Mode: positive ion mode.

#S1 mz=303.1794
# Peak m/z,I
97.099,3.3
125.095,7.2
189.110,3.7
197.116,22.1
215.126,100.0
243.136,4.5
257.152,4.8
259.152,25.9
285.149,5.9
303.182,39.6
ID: Ion C15H27O6+, likely [M+H]+ of C15H26O6; structure open. Confidence 0.87. Retention time: 5.3 min.
Ranked candidates for C15H26O6 [M+H]+: O=C1CCCCCCCC(=O)OCCOCCOCCO1 (in silico): 17%; something else: 83%
Fragment ions: 125.095 C8H13O+; 197.116 C11H17O3+; 215.126 C11H19O4+ (loss of C4H8O2); 259.152 C13H23O5+ (loss of C2H4O); 303.182 C15H27O6+ precursor

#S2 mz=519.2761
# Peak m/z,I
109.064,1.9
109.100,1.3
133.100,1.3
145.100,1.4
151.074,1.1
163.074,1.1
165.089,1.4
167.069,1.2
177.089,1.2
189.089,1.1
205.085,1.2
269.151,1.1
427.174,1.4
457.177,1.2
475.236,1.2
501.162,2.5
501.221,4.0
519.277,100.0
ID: Tentative composition C23H44NaO11+. Another ion of the same compound would help confirm this. Confidence 0.63. Retention time: 5.3 min.
Fragment ions: 109.064 C7H9O+; 109.100 C8H13+; 133.100 C10H13+; 145.100 C11H13+; 151.074 C9H11O2+; 163.074 C10H11O2+; 165.089 C10H13O2+; 167.069 C9H11O3+; 177.089 C11H13O2+; 189.089 C12H13O2+; 205.085 C12H13O3+; 519.277 C23H44NaO11+ precursor

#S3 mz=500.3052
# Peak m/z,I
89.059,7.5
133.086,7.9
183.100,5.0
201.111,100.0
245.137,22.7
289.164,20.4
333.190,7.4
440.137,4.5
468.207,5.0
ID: Ion C22H46NO11+, likely [M+NH4]+ of C22H42O11; structure open. This scan alone may not settle the call. Confidence 0.87. Retention time: 5.3 min.
Fragment ions: 89.059 C4H9O2+; 133.086 C6H13O3+; 183.100 C10H15O3+; 201.111 C10H17O4+; 245.137 C12H21O5+

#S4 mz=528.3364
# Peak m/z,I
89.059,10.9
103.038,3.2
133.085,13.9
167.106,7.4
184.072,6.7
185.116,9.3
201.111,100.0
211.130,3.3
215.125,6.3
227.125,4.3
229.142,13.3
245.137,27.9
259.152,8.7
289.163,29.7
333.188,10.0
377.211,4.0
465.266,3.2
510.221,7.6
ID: Ion C24H50NO11+, likely [M+NH4]+ of C24H46O11; structure open. Confidence 0.88. Retention time: 5.3 min.
Fragment ions: 89.059 C4H9O2+; 133.085 C6H13O3+; 167.106 C10H15O2+; 185.116 C10H17O3+; 201.111 C10H17O4+; 229.142 C12H21O4+; 245.137 C12H21O5+; 259.152 C13H23O5+; 289.163 C14H25O6+

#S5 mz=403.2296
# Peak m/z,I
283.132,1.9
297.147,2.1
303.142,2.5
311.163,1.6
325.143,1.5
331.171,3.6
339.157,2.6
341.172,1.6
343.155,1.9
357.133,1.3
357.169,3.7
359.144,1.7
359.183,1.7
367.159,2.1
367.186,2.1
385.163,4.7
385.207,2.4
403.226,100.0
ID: Probably not a sample metabolite as such: calcium adduct ion, CaC18H39N2O3S+. Confidence 0.52. Retention time: 5.4 min.

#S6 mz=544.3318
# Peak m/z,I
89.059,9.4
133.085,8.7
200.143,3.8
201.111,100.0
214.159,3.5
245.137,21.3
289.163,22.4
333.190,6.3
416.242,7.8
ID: Tentatively O=C(CCCCCCC(=O)OCCOCCOCCOCCO)OCCOCCOCCOCCO (C24H46O12, [M+NH4]+). Confidence 0.59. Retention time: 5.4 min.
Ranked candidates for C24H46O12 [M+NH4]+: O=C(CCCCCCC(=O)OCCOCCOCCOCCO)OCCOCCOCCOCCO: 59%; something else: 41%
Fragment ions: 89.059 C4H9O2+; 133.085 C6H13O3+; 201.111 C10H17O4+; 245.137 C12H21O5+; 289.163 C14H25O6+

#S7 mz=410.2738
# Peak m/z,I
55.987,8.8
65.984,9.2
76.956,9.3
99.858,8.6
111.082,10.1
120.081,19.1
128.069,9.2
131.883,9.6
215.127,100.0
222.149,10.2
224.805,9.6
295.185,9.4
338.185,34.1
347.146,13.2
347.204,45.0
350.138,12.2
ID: Ion C19H40NO8+, likely [M+NH4]+ of C19H36O8; structure open. This scan alone may not settle the call. Confidence 0.81. Retention time: 5.5 min.
Fragment ions: 215.127 C11H19O4+; 347.204 C17H31O7+ (loss of C2H9NO)

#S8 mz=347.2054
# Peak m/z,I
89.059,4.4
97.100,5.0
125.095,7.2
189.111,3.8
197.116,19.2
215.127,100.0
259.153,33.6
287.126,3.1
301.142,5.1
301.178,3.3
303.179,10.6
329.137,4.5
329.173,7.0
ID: [M+H]+ of C17H30O7; a weak lead is 1,4,7,10,13-pentaoxacyclodocosane-14,22-dione, O=C1CCCCCCCC(=O)OCCOCCOCCOCCO1 or something close to it. Confidence 0.50. Retention time: 5.5 min.
Ranked candidates: 1,4,7,10,13-pentaoxacyclodocosane-14,22-dione, O=C1CCCCCCCC(=O)OCCOCCOCCOCCO1 as [M+H]+: 35%; bis[2-(2-hydroxyethoxy)ethyl] nonanedioate, O=C(CCCCCCCC(=O)OCCOCCO)OCCOCCO as [M+H-H2O]+: 5%; something else: 60%
Fragment ions: 89.059 C4H9O2+; 97.100 C7H13+; 125.095 C8H13O+; 197.116 C11H17O3+; 215.127 C11H19O4+; 259.153 C13H23O5+ (loss of C4H8O2)

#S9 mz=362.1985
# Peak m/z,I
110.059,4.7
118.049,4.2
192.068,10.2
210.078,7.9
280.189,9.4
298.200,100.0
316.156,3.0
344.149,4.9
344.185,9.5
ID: Tentative composition C17H32NO5S+. This scan alone may not settle the call. Confidence 0.78. Retention time: 5.5 min.
Fragment ions: 110.059 C6H8NO+; 118.049 C4H8NO3+; 192.068 C7H14NO3S+; 210.078 C7H16NO4S+; 280.189 C16H26NO3+ (loss of CH6O2S); 298.200 C16H28NO4+ (loss of CH4OS)

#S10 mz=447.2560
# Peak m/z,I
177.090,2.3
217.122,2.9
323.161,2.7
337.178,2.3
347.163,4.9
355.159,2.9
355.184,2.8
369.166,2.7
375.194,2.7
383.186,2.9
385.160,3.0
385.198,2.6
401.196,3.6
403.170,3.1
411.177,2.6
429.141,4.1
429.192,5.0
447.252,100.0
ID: Composition C20H40NaO9+; not identified further. Another ion of the same compound would help confirm this. Retention time: 5.5 min.

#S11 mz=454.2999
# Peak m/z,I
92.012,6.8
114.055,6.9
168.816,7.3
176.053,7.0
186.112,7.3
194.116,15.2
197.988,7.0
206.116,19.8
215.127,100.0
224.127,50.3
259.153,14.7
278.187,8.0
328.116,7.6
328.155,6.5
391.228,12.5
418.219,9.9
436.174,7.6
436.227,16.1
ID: Tentative composition C21H44NO9+. Confidence 0.51. Retention time: 5.6 min.
Fragment ions: 186.112 C9H16NO3+; 194.116 C11H16NO2+; 206.116 C12H16NO2+; 215.127 C11H19O4+; 224.127 C12H18NO3+

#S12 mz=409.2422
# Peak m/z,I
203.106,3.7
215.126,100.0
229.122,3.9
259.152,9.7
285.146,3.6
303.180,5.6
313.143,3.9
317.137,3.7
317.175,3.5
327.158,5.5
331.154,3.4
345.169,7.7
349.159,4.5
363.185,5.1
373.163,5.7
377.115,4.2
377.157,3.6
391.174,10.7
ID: Ion C19H37O9+, likely [M+H]+ of C19H36O9; structure open. This scan alone may not settle the call. Confidence 0.91. Retention time: 5.6 min.
Ranked candidates for C19H36O9 [M+H]+: O=C(O)CCCCCCCC(=O)OCCOCCOCCOCCOCCO (in silico): 18%; something else: 82%
Fragment ions: 215.126 C11H19O4+; 259.152 C13H23O5+

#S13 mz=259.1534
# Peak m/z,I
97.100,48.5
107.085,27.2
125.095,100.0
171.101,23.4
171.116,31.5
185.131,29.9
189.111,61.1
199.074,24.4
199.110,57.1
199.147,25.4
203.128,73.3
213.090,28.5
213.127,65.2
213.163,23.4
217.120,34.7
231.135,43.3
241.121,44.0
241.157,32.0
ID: Composition C13H23O5+; not identified further. This scan alone may not settle the call. Retention time: 5.7 min.

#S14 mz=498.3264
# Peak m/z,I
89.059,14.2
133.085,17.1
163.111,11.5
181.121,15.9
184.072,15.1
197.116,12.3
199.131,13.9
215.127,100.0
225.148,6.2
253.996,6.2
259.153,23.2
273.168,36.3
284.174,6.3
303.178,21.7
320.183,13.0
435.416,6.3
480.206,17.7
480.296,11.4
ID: Ion C23H48NO10+, likely [M+NH4]+ of C23H44O10; structure open. This scan alone may not settle the call. Confidence 0.71. Retention time: 5.8 min.
Fragment ions: 89.059 C4H9O2+; 133.085 C6H13O3+; 163.111 C11H15O+; 181.121 C11H17O2+; 184.072 C9H12O4+•; 197.116 C11H17O3+; 199.131 C11H19O3+; 215.127 C11H19O4+; 225.148 C13H21O3+; 259.153 C13H23O5+; 273.168 C14H25O5+

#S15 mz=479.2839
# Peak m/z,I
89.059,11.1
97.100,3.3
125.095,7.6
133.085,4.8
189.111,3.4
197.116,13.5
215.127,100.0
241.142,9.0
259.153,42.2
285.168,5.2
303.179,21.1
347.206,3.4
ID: Ion C23H43O10+, likely [M+H]+ of C23H42O10; structure open. Confidence 0.89. Retention time: 5.8 min.
Ranked candidates for C23H42O10 [M+H]+: O=C1CCCCCCCC(=O)OCCOCCOCCOCCOCCOCCOCCO1 (in silico): 22%; something else: 78%
Fragment ions: 89.059 C4H9O2+; 125.095 C8H13O+; 133.085 C6H13O3+; 197.116 C11H17O3+; 215.127 C11H19O4+; 241.142 C13H21O4+; 259.153 C13H23O5+; 285.168 C15H25O5+; 303.179 C15H27O6+

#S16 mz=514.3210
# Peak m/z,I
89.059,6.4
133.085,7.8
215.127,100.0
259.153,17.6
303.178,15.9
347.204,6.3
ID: Ion C23H48NO11+, likely [M+NH4]+ of C23H44O11; structure open. Confidence 0.88. Retention time: 5.9 min.
Ranked candidates for C23H44O11 [M+NH4]+: O=C(O)CCCCCCCC(=O)OCCOCCOCCOCCOCCOCCOCCO (in silico): 15%; O=C(CCCCCCCC(=O)OCCOCCOCCOCCO)OCCOCCOCCO (in silico): 7%; something else: 78%
Fragment ions: 89.059 C4H9O2+; 133.085 C6H13O3+; 215.127 C11H19O4+; 259.153 C13H23O5+

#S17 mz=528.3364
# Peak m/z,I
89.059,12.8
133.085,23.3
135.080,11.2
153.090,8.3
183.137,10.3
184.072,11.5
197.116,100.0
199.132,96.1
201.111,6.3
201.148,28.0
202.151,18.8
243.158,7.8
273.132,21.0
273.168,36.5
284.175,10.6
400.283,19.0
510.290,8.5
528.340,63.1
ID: Formula candidates: C24H50NO11+ (77% of fragment height). Low-mass fragments fit 153.090 C9H13O2+, 135.080 C9H11O+, 133.085 C6H13O3+, 89.059 C4H9O2+. Retention time: 6.0 min.

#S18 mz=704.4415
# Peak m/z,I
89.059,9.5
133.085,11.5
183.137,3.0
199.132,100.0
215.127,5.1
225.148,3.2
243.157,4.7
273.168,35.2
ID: Tentative composition C32H66NO15+. This spectrum alone may not be enough to confirm it. Confidence 0.58. Retention time: 6.1 min.
Fragment ions: 89.059 C4H9O2+; 133.085 C6H13O3+; 199.132 C11H19O3+; 215.127 C11H19O4+; 243.157 C13H23O4+; 273.168 C14H25O5+

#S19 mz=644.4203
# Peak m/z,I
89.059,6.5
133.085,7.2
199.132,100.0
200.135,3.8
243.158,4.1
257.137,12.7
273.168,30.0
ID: Formula candidates: C30H62NO13+ (89% of fragment height). The first would be C30H58O13 as [M+NH4]+. Assuming C30H62NO13+: fragments: 273.168 C14H25O5+, 257.137 C13H21O5+, 243.158 C13H23O4+, 199.132 C11H19O3+, 133.085 C6H13O3+, 89.059 C4H9O2+. Retention time: 6.1 min.

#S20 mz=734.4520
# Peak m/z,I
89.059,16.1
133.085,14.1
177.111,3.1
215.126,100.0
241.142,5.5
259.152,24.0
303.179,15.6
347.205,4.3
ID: Ion C33H68NO16+, likely [M+NH4]+ of C33H64O16; structure open. Confidence 0.87. Retention time: 6.2 min.
Fragment ions: 89.059 C4H9O2+; 133.085 C6H13O3+; 215.126 C11H19O4+; 241.142 C13H21O4+; 259.152 C13H23O5+; 303.179 C15H27O6+; 347.205 C17H31O7+

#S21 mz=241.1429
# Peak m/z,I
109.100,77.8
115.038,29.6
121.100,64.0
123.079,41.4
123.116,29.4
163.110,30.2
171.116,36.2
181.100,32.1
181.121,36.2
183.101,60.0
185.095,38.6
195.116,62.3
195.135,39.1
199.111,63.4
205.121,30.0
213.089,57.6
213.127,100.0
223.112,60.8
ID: Ion C13H21O4+, likely [M+H]+ of C13H20O4; structure open. Retention time: 6.3 min.

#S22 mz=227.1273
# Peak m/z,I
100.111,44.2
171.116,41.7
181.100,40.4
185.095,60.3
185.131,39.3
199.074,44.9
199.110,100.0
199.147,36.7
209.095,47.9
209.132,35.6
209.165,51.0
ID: Composition C12H19O4+; not identified further. This scan alone may not settle the call. Retention time: 6.3 min.

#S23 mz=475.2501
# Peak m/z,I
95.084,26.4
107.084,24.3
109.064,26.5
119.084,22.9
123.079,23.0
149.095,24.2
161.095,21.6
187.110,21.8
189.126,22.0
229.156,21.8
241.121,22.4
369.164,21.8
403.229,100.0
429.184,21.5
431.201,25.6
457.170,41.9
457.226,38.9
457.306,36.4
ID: Low-mass fragments fit 149.095 C10H13O+, 123.079 C8H11O+, 109.064 C7H9O+, 95.084 C7H11+. Retention time: 6.4 min.

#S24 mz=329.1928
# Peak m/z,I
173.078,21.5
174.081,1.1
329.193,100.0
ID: Tentative composition C15H30NaO6+. Confidence 0.85. Retention time: 6.7 min.
Fragment ions: 173.078 C6H14NaO4+; 329.193 C15H30NaO6+ precursor

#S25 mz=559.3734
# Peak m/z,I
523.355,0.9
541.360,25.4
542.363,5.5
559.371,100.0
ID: Tentative composition C32H51N2O6+. Confidence 0.57. Retention time: 6.8 min.
Ranked candidates for C32H50N2O6 [M+H]+: CC1CC(C)CC(C)C(O)C(C#N)=CC=CCC(C2CCCC2C(=O)N2CCOCC2)OC(=O)CC(O)C(C)C1: 12%; CC1(C)CC(C(CC(=O)O)NC(=O)CON=C2C=C3CCC4C(CCC5(C)C4CCC5(C)O)C3(C)CC2)CCO1: 4%; something else: 84%
Fragment ions: 541.360 C32H49N2O5+ (loss of H2O); 559.371 C32H51N2O6+ precursor

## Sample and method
Source given for the study: environmental samples
Mass spectrometer: LTQ Orbitrap Elite
Material: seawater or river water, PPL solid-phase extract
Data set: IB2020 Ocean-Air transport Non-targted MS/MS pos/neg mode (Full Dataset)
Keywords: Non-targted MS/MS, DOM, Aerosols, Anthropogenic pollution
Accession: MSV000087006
